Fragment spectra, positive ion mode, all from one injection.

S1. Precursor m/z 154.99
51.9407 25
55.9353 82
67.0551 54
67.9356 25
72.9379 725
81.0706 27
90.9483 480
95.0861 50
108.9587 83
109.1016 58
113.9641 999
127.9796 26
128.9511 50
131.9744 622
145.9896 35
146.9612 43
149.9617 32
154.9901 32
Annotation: Reads as inorganic or metal-containing ion. (p = 0.80). Observed at 2.9 min.

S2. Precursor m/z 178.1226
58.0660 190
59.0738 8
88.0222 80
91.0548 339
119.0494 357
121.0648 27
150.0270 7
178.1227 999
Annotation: Small ions: 121.0648 C8H9O+, 91.0548 C7H7+. Observed at 2.9 min.

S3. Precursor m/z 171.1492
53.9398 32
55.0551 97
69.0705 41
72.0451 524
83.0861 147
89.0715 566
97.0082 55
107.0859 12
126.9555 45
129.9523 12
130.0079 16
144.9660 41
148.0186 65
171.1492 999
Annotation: Small ions: 89.0715 C3H9N2O+, 83.0861 C6H11+. Observed at 2.9 min.

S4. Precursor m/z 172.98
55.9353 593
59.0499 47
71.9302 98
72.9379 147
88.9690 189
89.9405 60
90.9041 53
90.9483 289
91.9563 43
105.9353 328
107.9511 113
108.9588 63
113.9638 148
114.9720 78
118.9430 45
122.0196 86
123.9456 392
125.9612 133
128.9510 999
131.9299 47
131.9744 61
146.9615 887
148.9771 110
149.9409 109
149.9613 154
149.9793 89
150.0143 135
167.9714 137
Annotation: Reads as inorganic or metal-containing ion. (p = 0.80). Observed at 2.9 min.

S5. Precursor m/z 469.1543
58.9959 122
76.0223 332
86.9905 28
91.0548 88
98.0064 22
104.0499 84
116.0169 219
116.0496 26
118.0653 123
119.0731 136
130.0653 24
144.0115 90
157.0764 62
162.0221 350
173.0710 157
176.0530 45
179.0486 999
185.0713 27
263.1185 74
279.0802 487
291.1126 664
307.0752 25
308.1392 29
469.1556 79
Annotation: Small ions: 173.0710 C10H9N2O+, 157.0764 C10H9N2+, 118.0653 C8H8N+, 104.0499 C7H6N+, 91.0548 C7H7+. Observed at 2.9 min.

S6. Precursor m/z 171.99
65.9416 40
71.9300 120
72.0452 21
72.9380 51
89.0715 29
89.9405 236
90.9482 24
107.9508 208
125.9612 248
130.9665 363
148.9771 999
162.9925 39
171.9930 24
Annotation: Reads as inorganic or metal-containing ion. (p = 0.80). Observed at 2.9 min.

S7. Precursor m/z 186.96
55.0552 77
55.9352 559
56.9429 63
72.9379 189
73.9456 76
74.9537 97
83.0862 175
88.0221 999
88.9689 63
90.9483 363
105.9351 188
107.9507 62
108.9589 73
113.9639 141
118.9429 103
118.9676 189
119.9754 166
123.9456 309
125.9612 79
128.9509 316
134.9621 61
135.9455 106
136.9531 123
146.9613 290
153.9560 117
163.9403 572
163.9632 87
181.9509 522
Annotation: Reads as inorganic or metal-containing ion. (p = 0.80). Observed at 2.9 min.

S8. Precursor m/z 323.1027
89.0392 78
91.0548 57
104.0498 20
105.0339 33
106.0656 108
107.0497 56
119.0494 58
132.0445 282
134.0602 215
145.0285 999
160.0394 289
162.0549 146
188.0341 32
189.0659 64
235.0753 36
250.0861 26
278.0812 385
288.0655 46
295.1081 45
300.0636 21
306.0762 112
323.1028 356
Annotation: Small ions: 107.0497 C7H7O+, 106.0656 C7H8N+, 91.0548 C7H7+, 89.0392 C7H5+. Observed at 2.9 min.

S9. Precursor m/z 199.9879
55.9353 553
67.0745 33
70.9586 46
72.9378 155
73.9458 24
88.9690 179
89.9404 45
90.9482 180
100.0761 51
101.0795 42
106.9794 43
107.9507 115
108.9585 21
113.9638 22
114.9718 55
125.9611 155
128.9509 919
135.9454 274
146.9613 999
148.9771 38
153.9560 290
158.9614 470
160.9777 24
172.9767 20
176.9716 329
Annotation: Reads as inorganic or metal-containing ion. (p = 0.80). Observed at 3.0 min.

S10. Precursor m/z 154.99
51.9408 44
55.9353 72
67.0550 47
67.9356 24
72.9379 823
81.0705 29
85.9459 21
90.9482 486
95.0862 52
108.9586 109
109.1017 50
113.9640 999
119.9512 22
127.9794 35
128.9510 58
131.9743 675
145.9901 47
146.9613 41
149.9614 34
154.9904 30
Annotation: Reads as inorganic or metal-containing ion. (p = 0.80). Observed at 2.9 min.

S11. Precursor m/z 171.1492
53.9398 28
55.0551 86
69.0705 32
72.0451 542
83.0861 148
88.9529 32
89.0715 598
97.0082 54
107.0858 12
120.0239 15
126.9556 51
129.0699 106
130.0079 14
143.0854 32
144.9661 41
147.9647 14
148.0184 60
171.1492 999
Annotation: Small ions: 89.0715 C3H9N2O+, 83.0861 C6H11+, 69.0705 C5H9+. Observed at 2.9 min.

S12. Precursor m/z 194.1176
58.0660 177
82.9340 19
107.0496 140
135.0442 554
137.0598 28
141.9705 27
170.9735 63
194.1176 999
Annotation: Small ions: 107.0496 C7H7O+. Observed at 3.0 min.

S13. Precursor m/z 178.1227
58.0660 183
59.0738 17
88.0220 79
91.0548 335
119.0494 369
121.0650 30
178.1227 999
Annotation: Small ions: 121.0650 C8H9O+, 91.0548 C7H7+. Observed at 2.9 min.

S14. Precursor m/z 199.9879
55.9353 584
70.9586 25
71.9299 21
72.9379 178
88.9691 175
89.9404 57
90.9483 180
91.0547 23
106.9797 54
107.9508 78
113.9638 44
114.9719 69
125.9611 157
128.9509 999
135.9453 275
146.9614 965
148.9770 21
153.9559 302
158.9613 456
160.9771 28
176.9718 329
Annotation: Reads as inorganic or metal-containing ion. (p = 0.80). Observed at 2.9 min.

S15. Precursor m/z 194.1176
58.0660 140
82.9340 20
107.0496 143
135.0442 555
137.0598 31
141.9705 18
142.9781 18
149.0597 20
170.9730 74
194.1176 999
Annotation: Small ions: 107.0496 C7H7O+. Observed at 2.9 min.

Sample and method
Source: Epicoccum nigrum
MS platform: Q Exactive Plus
Study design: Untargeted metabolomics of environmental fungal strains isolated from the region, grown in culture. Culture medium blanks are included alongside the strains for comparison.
Preparation in this study: Fungal cultures extracted; UHPLC-HRMS with data-dependent MS2 on a Q Exactive Plus, C18 column.
This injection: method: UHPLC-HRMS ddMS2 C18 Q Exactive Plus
Project: environmental fungi dataset 01
Tags: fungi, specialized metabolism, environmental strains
